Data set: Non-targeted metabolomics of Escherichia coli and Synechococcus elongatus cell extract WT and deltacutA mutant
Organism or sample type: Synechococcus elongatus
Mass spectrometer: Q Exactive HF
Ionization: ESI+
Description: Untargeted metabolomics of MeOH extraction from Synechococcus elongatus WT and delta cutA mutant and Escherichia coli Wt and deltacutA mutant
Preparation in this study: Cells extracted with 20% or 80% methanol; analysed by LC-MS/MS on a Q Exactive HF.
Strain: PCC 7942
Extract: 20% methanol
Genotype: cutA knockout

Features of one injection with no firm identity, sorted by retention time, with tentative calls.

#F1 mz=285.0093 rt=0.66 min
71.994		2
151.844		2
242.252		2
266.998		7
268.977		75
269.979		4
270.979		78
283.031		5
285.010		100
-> Likely inorganic or metal-containing ion. Estimated probability 0.80.

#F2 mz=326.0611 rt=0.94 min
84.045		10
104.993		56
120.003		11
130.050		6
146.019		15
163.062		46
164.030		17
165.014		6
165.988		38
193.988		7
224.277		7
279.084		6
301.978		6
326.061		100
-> Fragments with one fitting formula: 130.050 C5H8NO3+, 84.045 C4H6NO+. Possible markers: 84.045 (glutamate or glutamine fragment). No confident formula. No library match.

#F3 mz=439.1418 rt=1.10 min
90.931		3
142.983		4 [CH3O8+]
247.187		3
277.089		34 [C9H18NaO8+]
303.341		5
439.142		100 [precursor]
-> Tentative composition C15H28NaO13+. Estimated probability 0.68.
Structure candidates for C15H28O13 [M+Na]+, most likely first: OCC(O)COC1OC(CO)C(OC2OC(CO)C(O)C(O)C2O)C(O)C1O: 0.22; 2-(D-glucopyranosyloxy)-3-hydroxypropyl D-galactopyranoside, OCC(COC1OC(CO)C(O)C(O)C1O)OC1OC(CO)C(O)C(O)C1O: 0.06; OCC(O)COC1OC(C(O)CO)C(O)C1OC1OC(CO)C(O)C(O)C1O: 0.06; other: 0.66

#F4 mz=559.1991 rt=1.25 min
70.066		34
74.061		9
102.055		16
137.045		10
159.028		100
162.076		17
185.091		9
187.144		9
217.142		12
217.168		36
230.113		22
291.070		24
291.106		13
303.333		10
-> Fragments with one fitting formula: 137.045 C5H5N4O+, 102.055 C4H8NO2+, 74.061 C3H8NO+. No confident formula. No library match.

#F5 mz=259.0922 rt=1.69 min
70.066		3
74.024		9 [C2H4NO2+]
84.045		100 [C4H6NO+]
102.055		13 [C4H8NO2+]
116.071		8 [C5H10NO2+]
130.050		36 [C5H8NO3+]
148.061		21 [C5H10NO4+]
149.012		8
223.050		4
241.082		5 [C10H13N2O5+]
-> Tentatively Glu-glu, NC(CCC(=O)O)C(=O)NC(CCC(=O)O)C(=O)O or a related isomer (C10H16N2O7, [M+H-H2O]+). Class: Carboxylic acids and derivatives. Estimated probability 0.52.
Structure candidates, most likely first: Glu-glu, NC(CCC(=O)O)C(=O)NC(CCC(=O)O)C(=O)O as [M+H-H2O]+: 0.52; PyroGlu-Glu, O=C(O)CCC(NC(=O)C1CCC(=O)N1)C(=O)O as [M+H]+: 0.17; .gamma.-Glutamyl-L-glutamic Acid, NC(CCC(=O)NC(CCC(=O)O)C(=O)O)C(=O)O as [M+H-H2O]+: 0.08; other: 0.23

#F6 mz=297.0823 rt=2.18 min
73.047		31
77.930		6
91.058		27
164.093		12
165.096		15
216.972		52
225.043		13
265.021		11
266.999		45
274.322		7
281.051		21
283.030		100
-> Probably not a sample metabolite as such: iron adduct ion, FeC10H25O4S+. Estimated probability 0.68.

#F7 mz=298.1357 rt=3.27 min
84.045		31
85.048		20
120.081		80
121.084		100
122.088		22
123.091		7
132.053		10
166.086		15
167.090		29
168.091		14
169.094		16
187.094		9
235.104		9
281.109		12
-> Mass differences fit NH3 to 281.109, C5H7NO3 to 169.094. Fragments with one fitting formula: 120.081 C8H10N+, 84.045 C4H6NO+. Possible markers: 120.081 (phenylalanine immonium), 84.045 (glutamate or glutamine fragment). No confident formula. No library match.

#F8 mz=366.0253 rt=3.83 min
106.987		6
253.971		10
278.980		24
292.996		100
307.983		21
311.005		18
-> Tentative formulas, best first: C16H8ClF3N3O2+, score 0.35. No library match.

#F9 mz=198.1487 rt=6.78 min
67.055		23 [C5H7+]
69.070		100 [C5H9+]
81.070		19 [C6H9+]
83.086		17 [C6H11+]
93.070		31 [C7H9+]
95.086		17 [C7H11+]
97.065		26 [C6H9O+]
107.086		31 [C8H11+]
109.101		16 [C8H13+]
111.117		15 [C8H15+]
135.117		88 [C10H15+]
152.143		63 [C10H18N+]
153.127		31 [C10H17O+]
198.148		68 [precursor]
-> Tentative composition C11H20NO2+. Estimated probability 0.72.

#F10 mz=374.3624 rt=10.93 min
57.071		5 [C4H9+]
74.097		100 [C4H12N+]
76.921		6
218.084		21
218.110		11
277.221		6
-> Tentative composition C22H48NO3+. Estimated probability 0.83.
Structure candidates, most likely first: 9-hydroxydocosanoic acid, CCCCCCCCCCCCCC(O)CCCCCCCC(=O)O as [M+NH4]+: 0.11; Methyl 21-hydroxyheneicosanoate, COC(=O)CCCCCCCCCCCCCCCCCCCCO as [M+NH4]+: 0.05; 18-methylnonadecyl 2-hydroxyacetate, CC(C)CCCCCCCCCCCCCCCCCOC(=O)CO as [M+NH4]+: 0.03; 18-(butylamino)octadecane-1,1,18-triol, CCCCNC(O)CCCCCCCCCCCCCCCCC(O)O as [M+H]+: 0.03; other: 0.78
